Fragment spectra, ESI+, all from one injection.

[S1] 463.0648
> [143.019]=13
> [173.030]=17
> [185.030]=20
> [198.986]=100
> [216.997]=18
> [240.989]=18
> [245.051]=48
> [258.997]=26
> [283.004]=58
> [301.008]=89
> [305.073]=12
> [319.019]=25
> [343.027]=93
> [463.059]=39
Formula: undetermined. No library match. It comes off at 0.4 min.

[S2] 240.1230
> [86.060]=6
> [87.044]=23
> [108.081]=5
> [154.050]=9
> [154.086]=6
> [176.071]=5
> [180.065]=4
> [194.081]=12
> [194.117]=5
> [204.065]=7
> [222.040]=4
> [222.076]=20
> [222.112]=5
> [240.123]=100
C12H18NO4+; most likely C12H17NO4 as [M+H]+. No structure assigned. Estimated probability 0.72. It comes off at 0.4 min.
Annotated peaks: m/z 240.123 C12H18NO4+ (precursor); m/z 222.112 C12H16NO3+ (H2O lost); m/z 194.117 C11H16NO2+ (CH2O2 lost); m/z 194.081 C10H12NO3+ (C2H6O lost); m/z 180.065 C9H10NO3+ (C3H8O lost); m/z 176.071 C10H10NO2+ (C2H8O2 lost); m/z 154.086 C8H12NO2+ (C4H6O2 lost); m/z 154.050 C7H8NO3+ (C5H10O lost); m/z 108.081 C7H10N+; m/z 87.044 C4H7O2+; m/z 86.060 C4H8NO+

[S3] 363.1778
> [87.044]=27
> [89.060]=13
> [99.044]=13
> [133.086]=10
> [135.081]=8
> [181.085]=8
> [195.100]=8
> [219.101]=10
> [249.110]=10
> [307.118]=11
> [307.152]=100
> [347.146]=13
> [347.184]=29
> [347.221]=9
Tentative composition C18H28NaO6+. Estimated probability 0.59. It comes off at 2.8 min.
Annotated peaks: m/z 347.146 C17H24NaO6+ (CH4 lost); m/z 307.152 C15H24NaO5+ (C3H4O lost); m/z 249.110 C12H18NaO4+; m/z 219.101 C13H15O3+; m/z 195.100 C9H16NaO3+; m/z 135.081 C9H11O+; m/z 133.086 C6H13O3+; m/z 99.044 C5H7O2+; m/z 89.060 C4H9O2+; m/z 87.044 C4H7O2+

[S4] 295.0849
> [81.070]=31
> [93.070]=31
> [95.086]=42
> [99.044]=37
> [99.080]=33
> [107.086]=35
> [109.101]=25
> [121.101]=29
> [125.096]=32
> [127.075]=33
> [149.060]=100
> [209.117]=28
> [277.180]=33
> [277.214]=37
By mass alone: 127.075 C7H11O2+, 125.096 C8H13O+, 121.101 C9H13+, 109.101 C8H13+, 107.086 C8H11+, 99.080 C6H11O+, 99.044 C5H7O2+, 95.086 C7H11+, 93.070 C7H9+, 81.070 C6H9+. Candidate ion formulas, none certain: C11H19O7S+ (score 0.12, explains 85%). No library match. It comes off at 3.8 min.

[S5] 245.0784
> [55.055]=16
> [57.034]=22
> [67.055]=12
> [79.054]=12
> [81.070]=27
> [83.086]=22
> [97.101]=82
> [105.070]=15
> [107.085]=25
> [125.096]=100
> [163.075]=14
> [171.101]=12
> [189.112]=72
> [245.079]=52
By mass alone: 125.096 C8H13O+, 107.085 C8H11+, 105.070 C8H9+, 83.086 C6H11+, 81.070 C6H9+, 79.054 C6H7+, 67.055 C5H7+, 57.034 C3H5O+, 55.055 C4H7+. Formula: undetermined. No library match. It comes off at 4.3 min.

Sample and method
Source: Homo sapiens
MS platform: Q Exactive
Sample: clinical group: Staphylococcus aureus device infection; material: nasal cavity swab; method: C18 reverse phase, positive ESI, Q Exactive; time: day 23; treatment: bacteriophage therapy with antibiotics; extract: ethanol-water (1:1)
Title: Bacteriophage
MassIVE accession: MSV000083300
